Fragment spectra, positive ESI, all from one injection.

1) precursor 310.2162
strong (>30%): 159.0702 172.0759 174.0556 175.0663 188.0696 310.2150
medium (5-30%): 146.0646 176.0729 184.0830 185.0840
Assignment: Ion formula probably C21H28NO+. A better scan would help confirm this. Much of the strong signal is not assigned to this ion. RT = 5.0 min

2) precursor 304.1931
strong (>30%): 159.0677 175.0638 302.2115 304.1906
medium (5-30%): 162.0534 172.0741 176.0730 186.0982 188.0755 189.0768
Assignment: Ion formula probably C18H26NO3+. A better scan would help confirm this. Confidence 0.60. RT = 4.8 min

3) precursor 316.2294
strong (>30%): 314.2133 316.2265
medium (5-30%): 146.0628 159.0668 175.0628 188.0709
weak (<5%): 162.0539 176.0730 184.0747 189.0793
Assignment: Fragments: 188.0709 C11H10NO2+, 162.0539 C9H8NO2+. C20H30NO2+; most likely C20H29NO2 as [M+H]+. No structure assigned. RT = 5.1 min

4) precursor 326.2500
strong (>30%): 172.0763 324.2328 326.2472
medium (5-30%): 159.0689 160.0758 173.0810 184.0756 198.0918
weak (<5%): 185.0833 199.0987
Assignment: C22H32NO+; most likely C22H31NO as [M+H]+. No structure assigned. Likely class: Quinolines and derivatives. Confidence 0.93. RT = 5.1 min.
Candidates for C22H31NO [M+H]+, with the chance of each: 2-[(E)-tridec-4-enyl]-1H-quinolin-4-one, CCCCCCCCC=CCCCc1cc(=O)c2ccccc2[nH]1, p=0.30 | something else, p=0.70

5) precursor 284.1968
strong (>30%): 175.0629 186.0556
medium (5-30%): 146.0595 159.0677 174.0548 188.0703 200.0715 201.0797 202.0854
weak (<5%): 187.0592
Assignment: Probably not a sample metabolite as such: calcium adduct ion, CaC13H30N3O+. Confidence 0.91. RT = 4.8 min

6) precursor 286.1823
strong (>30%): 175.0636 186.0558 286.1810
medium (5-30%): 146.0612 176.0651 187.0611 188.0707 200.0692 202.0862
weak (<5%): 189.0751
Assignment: Probably not a sample metabolite as such: calcium adduct ion, CaC15H29NNa+. Confidence 0.79. RT = 5.1 min

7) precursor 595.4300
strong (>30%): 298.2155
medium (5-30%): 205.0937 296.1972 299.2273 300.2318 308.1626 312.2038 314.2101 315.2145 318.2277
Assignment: Ion formula probably C40H55N2O2+. A better scan would help confirm this. Confidence 0.77. RT = 4.7 min

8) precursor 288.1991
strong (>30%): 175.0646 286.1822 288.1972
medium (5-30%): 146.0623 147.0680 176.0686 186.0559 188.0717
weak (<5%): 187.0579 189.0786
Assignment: Probably not a sample metabolite as such: calcium adduct ion, CaC17H30N+. Confidence 0.56. RT = 4.8 min

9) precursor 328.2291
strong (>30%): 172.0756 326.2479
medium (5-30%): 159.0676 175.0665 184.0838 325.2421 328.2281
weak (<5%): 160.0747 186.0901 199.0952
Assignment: Ion formula probably C21H30NO2+. A better scan would help confirm this. RT = 5.0 min

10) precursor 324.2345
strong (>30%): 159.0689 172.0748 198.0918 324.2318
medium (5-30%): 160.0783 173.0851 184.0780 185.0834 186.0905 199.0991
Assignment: Ion formula probably C22H30NO+. Confidence 0.75. RT = 5.0 min

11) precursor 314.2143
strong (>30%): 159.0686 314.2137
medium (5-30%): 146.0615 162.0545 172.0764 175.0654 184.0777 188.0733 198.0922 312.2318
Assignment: C20H28NO2+; most likely C20H27NO2 as [M+H]+. No structure assigned. Confidence 0.70. RT = 4.9 min.
Candidates for C20H27NO2 [M+H]+, with the chance of each: 1-hydroxy-2-[(Z)-undec-4-enyl]quinolin-4-one, CCCCCCC=CCCCc1cc(=O)c2ccccc2n1O, p=0.07 | 1-methoxy-3-methyl-2-[(E)-non-2-enyl]quinolin-4-one, CCCCCCC=CCc1c(C)c(=O)c2ccccc2n1OC, p=0.05 | something else, p=0.88

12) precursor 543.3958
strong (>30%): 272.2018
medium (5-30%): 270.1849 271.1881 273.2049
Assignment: Ion formula probably C36H51N2O2+. Confidence 0.82. RT = 4.5 min

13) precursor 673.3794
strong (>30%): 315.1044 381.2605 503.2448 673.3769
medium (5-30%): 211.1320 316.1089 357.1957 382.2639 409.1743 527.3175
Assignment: Tentatively Rha-Rha-C10-C10, CCCCCCCC(CC(=O)O)OC(=O)CC(CCCCCCC)OC1OC(C)C(O)C(O)C1OC1OC(C)C(O)C(O)C1O or a related isomer (C32H58O13, [M+Na]+). Likely class: Fatty Acyls. Confidence 0.63. RT = 5.0 min.
Candidates for C32H58O13 [M+Na]+, with the chance of each: Rha-Rha-C10-C10, CCCCCCCC(CC(=O)O)OC(=O)CC(CCCCCCC)OC1OC(C)C(O)C(O)C1OC1OC(C)C(O)C(O)C1O, p=0.63 | CCCCCCCC(CC(=O)O)OC(=O)CC(CCCCCCC)OC1OC(C)C(O)C(OC2OC(C)C(O)C(O)C2O)C1O, p=0.06 | CCCCCCCC(CC(=O)O)OC(=O)CC(CCCCCCC)OC1(OC2OC(C)C(O)C(O)C2O)COC(C)C(O)C1O, p=0.05 | CCCCCC(C)C(CC(=O)O)OC(=O)CC(OC1OC(C)C(O)C(O)C1OC1OC(C)C(O)C(O)C1O)C(C)CCCCC, p=0.04 | something else, p=0.22

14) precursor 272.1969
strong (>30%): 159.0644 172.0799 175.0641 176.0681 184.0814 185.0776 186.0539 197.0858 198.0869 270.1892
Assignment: Probably not a sample metabolite as such: magnesium adduct ion, MgC13H27N3Na+. A better scan would help confirm this. Confidence 0.67. RT = 5.0 min

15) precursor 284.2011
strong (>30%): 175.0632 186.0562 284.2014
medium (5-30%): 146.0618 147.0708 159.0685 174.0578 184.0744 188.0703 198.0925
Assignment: Probably not a sample metabolite as such: calcium adduct ion, CaC13H30N3O+. Confidence 0.91. RT = 4.6 min

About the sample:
Species: Pseudomonas aeruginosa
Instrument: microTOF LC
Sample: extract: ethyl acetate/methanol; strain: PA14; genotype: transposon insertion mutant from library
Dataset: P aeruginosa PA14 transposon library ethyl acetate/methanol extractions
